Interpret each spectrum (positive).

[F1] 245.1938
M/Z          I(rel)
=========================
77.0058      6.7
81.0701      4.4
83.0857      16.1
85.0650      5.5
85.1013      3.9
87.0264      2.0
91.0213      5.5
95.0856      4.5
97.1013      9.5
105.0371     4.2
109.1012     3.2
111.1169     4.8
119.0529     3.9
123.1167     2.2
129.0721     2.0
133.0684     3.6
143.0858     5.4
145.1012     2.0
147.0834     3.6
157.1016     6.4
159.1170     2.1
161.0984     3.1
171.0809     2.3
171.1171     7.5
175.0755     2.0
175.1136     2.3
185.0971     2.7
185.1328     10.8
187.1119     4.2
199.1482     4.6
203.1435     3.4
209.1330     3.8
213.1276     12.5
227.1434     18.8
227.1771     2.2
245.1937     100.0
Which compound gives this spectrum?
C14H29OS+; most likely C14H28OS as [M+H]+. No structure assigned. RT = 10.2 min

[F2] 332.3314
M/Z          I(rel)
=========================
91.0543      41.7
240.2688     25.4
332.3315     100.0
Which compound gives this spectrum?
[M]+ of C23H42N: Benzyl-dimethyl-tetradecylammonium, CCCCCCCCCCCCCC[N+](C)(C)Cc1ccccc1, or an isomer much like it. RT = 10.2 min.
Peak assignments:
  332.3315: C23H42N+ (precursor)
  240.2688: C16H34N+
  91.0543: C7H7+
Ranked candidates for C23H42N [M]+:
  Benzyl-dimethyl-tetradecylammonium, CCCCCCCCCCCCCC[N+](C)(C)Cc1ccccc1 97%
  none of these 3%

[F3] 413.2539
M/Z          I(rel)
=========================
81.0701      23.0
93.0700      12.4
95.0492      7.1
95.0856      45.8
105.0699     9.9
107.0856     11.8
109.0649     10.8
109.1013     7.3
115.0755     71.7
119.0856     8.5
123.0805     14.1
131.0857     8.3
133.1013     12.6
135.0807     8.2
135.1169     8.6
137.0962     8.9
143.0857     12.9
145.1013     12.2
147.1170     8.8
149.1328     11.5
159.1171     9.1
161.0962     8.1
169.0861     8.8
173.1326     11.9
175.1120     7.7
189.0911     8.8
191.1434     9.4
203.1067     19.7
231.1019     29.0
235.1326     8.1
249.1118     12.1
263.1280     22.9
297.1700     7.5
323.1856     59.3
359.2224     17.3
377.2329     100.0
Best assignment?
C22H37O7+; most likely C22H36O7 as [M+H]+. No structure assigned. RT = 10.2 min.
Peak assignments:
  377.2329: C22H33O5+
  359.2224: C22H31O4+
  323.1856: C18H27O5+
  297.1700: C16H25O5+
  235.1326: C14H19O3+
  203.1067: C13H15O2+
  191.1434: C13H19O+
  189.0911: C12H13O2+
  175.1120: C12H15O+
  173.1326: C13H17+
  169.0861: C9H13O3+
  161.0962: C11H13O+
  159.1171: C12H15+
  149.1328: C11H17+
  147.1170: C11H15+
  145.1013: C11H13+
  143.0857: C11H11+
  137.0962: C9H13O+
  135.1169: C10H15+
  135.0807: C9H11O+
  133.1013: C10H13+
  131.0857: C10H11+
  123.0805: C8H11O+
  119.0856: C9H11+
  115.0755: C6H11O2+
  109.1013: C8H13+
  109.0649: C7H9O+
  107.0856: C8H11+
  105.0699: C8H9+
  95.0856: C7H11+
  95.0492: C6H7O+
  93.0700: C7H9+
  81.0701: C6H9+

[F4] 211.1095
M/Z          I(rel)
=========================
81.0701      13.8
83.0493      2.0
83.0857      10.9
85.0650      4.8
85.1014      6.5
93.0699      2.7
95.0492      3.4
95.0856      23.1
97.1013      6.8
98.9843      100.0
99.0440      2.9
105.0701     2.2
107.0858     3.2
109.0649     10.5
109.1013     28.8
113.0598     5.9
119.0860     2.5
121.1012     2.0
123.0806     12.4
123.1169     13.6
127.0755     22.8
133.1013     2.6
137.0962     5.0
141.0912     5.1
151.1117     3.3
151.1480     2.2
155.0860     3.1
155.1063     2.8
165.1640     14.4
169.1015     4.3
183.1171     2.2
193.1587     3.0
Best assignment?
C8H20O4P+; most likely C8H19O4P as [M+H]+. No structure assigned. RT = 10.3 min.
Peak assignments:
  123.0806: C8H11O+
  109.1013: C8H13+
  109.0649: C7H9O+
  98.9843: H4O4P+
  97.1013: C7H13+
  95.0856: C7H11+
  85.1014: C6H13+
  85.0650: C5H9O+
  83.0857: C6H11+
  81.0701: C6H9+

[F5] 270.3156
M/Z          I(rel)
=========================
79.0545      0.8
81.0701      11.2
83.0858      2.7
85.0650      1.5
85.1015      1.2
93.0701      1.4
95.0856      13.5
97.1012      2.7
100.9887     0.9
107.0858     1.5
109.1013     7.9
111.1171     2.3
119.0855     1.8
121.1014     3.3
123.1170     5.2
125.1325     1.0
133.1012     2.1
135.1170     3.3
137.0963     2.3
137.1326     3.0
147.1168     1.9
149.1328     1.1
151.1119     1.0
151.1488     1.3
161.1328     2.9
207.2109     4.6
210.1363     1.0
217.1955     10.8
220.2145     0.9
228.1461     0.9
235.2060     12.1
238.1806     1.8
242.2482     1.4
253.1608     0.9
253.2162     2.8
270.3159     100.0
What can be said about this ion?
Ion formula probably C18H40N+. RT = 10.3 min

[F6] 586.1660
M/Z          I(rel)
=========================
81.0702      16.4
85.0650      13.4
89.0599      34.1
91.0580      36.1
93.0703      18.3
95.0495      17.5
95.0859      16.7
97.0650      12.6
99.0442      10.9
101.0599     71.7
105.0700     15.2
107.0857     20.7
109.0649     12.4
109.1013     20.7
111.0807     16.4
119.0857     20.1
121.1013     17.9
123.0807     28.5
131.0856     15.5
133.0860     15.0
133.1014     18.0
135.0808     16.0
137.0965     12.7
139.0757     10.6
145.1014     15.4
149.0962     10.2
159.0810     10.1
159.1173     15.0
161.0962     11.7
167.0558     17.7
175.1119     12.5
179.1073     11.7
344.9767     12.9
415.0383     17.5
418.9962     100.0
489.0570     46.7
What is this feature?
By mass alone: 159.1173 C12H15+, 149.0962 C10H13O+, 145.1014 C11H13+, 139.0757 C8H11O2+, 137.0965 C9H13O+, 135.0808 C9H11O+, 133.1014 C10H13+, 133.0860 C6H13O3+, 131.0856 C10H11+, 123.0807 C8H11O+, 121.1013 C9H13+, 119.0857 C9H11+, 111.0807 C7H11O+, 109.1013 C8H13+, 109.0649 C7H9O+, 107.0857 C8H11+, 105.0700 C8H9+, 101.0599 C5H9O2+, 99.0442 C5H7O2+, 97.0650 C6H9O+, 95.0859 C7H11+, 95.0495 C6H7O+, 93.0703 C7H9+, 89.0599 C4H9O2+, 85.0650 C5H9O+, 81.0702 C6H9+. No confident formula. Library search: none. RT = 10.3 min

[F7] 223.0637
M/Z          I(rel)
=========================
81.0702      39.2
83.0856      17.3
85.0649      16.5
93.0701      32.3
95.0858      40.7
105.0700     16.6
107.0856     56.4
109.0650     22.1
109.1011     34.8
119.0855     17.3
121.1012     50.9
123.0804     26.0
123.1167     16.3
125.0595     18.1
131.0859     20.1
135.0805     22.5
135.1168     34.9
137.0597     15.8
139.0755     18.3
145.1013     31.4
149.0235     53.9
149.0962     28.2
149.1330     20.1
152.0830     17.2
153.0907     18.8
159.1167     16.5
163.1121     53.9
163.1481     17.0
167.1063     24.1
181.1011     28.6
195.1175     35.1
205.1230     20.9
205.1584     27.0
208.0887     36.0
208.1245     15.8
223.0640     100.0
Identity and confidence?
By mass alone: 135.0805 C9H11O+, 131.0859 C10H11+, 119.0855 C9H11+, 109.0650 C7H9O+, 107.0856 C8H11+, 105.0700 C8H9+, 95.0858 C7H11+, 93.0701 C7H9+, 85.0649 C5H9O+, 83.0856 C6H11+, 81.0702 C6H9+. No confident formula. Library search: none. RT = 10.3 min

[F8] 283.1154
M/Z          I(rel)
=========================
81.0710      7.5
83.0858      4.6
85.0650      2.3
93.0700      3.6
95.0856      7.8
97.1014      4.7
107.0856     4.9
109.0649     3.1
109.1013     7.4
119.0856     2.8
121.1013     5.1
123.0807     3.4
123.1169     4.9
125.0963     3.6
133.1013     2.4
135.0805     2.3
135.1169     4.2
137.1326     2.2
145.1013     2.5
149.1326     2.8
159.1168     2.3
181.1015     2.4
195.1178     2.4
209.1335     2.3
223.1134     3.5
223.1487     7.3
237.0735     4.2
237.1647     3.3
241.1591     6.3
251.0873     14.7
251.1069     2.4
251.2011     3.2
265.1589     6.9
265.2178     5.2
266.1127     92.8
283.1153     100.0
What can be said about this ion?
By mass alone: 123.1169 C9H15+, 121.1013 C9H13+, 109.1013 C8H13+, 107.0856 C8H11+, 97.1014 C7H13+, 95.0856 C7H11+. Candidate ion formulas, none certain: C18H19OS+ (71% of fragment height). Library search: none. RT = 10.3 min

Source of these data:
Source given for the study: environmental samples
Mass spectrometer: Q Exactive
Study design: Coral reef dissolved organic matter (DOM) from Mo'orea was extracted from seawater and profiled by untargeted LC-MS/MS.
Method: Q Exactive LC-MS/MS, PPL extract
Material: seawater DOM (PPL extract)
Setting: coral reef, Mo'orea
Project: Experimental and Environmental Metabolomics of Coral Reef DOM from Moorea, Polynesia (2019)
